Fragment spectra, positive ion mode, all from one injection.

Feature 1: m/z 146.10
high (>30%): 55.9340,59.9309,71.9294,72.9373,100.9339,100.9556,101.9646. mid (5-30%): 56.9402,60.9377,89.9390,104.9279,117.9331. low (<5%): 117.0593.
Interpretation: Reads as inorganic or metal-containing ion. Retention time: 30 s.

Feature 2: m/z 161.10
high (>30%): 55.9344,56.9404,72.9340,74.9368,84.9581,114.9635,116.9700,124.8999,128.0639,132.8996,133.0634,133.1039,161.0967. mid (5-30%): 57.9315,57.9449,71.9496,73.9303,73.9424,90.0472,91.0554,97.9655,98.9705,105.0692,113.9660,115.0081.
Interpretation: Reads as inorganic or metal-containing ion. Retention time: 30 s.

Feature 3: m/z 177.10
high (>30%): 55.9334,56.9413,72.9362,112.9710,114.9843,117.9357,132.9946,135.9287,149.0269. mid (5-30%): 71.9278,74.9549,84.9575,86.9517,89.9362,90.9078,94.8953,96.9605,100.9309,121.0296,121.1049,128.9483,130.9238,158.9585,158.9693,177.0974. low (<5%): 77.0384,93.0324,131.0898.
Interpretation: Reads as inorganic or metal-containing ion. Retention time: 30 s.

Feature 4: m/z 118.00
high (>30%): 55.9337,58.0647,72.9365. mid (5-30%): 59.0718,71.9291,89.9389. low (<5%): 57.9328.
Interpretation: Reads as inorganic or metal-containing ion. Retention time: 30 s.

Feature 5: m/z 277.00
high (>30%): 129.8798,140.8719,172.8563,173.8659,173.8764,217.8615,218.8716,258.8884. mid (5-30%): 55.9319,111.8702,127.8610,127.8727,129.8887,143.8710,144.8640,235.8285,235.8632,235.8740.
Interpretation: Reads as inorganic or metal-containing ion. This scan alone may not settle the call. Retention time: 30 s.

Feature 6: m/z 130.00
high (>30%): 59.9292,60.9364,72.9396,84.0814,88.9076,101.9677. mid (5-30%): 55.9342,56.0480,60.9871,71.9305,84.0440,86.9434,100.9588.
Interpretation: Reads as inorganic or metal-containing ion. Retention time: 30 s.

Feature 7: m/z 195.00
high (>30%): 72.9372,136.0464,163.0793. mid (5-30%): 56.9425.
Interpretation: Reads as inorganic or metal-containing ion. This scan alone may not settle the call. Retention time: 31 s.

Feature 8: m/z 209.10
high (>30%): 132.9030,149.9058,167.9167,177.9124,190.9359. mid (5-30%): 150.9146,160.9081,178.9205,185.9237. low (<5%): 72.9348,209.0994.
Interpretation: Reads as inorganic or metal-containing ion. Retention time: 31 s.

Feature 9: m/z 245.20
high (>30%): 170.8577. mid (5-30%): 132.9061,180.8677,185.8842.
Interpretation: Reads as inorganic or metal-containing ion. This scan alone may not settle the call. Retention time: 31 s.

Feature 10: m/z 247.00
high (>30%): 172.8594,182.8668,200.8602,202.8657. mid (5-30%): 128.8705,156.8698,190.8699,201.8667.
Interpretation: Reads as inorganic or metal-containing ion. This scan alone may not settle the call. Retention time: 31 s.

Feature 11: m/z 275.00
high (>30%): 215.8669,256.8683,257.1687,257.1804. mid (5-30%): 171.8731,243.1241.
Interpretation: Reads as inorganic or metal-containing ion. This scan alone may not settle the call. Retention time: 31 s.

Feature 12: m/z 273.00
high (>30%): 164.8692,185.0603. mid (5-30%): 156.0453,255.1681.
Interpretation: Reads as inorganic or metal-containing ion. This scan alone may not settle the call. Retention time: 31 s.

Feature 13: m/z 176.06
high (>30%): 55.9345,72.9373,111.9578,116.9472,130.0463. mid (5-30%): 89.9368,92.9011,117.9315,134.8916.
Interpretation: Reads as inorganic or metal-containing ion. Retention time: 31 s.

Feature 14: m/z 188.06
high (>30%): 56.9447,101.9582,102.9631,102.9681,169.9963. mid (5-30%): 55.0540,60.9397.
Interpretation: Reads as inorganic or metal-containing ion. This scan alone may not settle the call. Retention time: 32 s.

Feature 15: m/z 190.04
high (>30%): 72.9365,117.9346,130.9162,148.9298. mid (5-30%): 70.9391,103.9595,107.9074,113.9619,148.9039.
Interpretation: Reads as inorganic or metal-containing ion. This scan alone may not settle the call. Retention time: 32 s.

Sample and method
Organism or sample type: Mus musculus
MS platform: ABI Sciex 5600 TripleTOF
Preparation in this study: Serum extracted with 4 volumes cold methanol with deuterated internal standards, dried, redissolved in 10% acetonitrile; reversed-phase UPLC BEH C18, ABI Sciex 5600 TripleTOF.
Treatment: none (chow diet)
Material: serum
Genotype: wild type
This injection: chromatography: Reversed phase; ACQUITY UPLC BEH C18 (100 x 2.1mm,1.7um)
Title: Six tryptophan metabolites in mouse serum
